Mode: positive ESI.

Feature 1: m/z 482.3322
high:
428.2979 [C27H42NOS+ (loss of 3 H2O)] / 446.3070 [C27H44NO2S+ (loss of 2 H2O)] / 482.3262 [C27H48NO4S+ precursor] / 464.3195 [C27H46NO3S+ (loss of H2O)]
mid:
429.2997 / 337.2540 [C21H37OS+] / 447.3114 / 319.2401 [C24H31+] / 75.0243 / 227.1779 [C17H23+]
ID: Tentatively CSCCNC(=O)CCC(C)C1CCC2C3C(O)CC4CC(O)CCC4(C)C3CC(O)C12C or a related isomer (C27H47NO4S, [M+H]+). (p = 0.52). It comes off at 6.0 min.
Candidates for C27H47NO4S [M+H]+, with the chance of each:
  CSCCNC(=O)CCC(C)C1CCC2C3C(O)CC4CC(O)CCC4(C)C3CC(O)C12C (0.41)
  CSCCNC(=O)CCC(C)C1CCC2C3C(O)C(O)C4CC(O)CCC4(C)C3CCC12C (0.12)
  not listed (0.47)

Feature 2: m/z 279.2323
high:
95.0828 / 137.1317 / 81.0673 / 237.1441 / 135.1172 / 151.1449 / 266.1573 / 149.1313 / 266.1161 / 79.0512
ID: By mass alone: 149.1313 C11H17+, 137.1317 C10H17+. It comes off at 5.9 min.

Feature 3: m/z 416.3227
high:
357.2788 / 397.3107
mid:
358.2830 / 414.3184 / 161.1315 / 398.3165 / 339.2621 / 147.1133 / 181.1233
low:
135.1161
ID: Tentative composition C27H43O3+. The selected precursor is its M+1 isotope peak. It comes off at 5.9 min.

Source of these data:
Species: Mus musculus
Mass spectrometer: maXis
Study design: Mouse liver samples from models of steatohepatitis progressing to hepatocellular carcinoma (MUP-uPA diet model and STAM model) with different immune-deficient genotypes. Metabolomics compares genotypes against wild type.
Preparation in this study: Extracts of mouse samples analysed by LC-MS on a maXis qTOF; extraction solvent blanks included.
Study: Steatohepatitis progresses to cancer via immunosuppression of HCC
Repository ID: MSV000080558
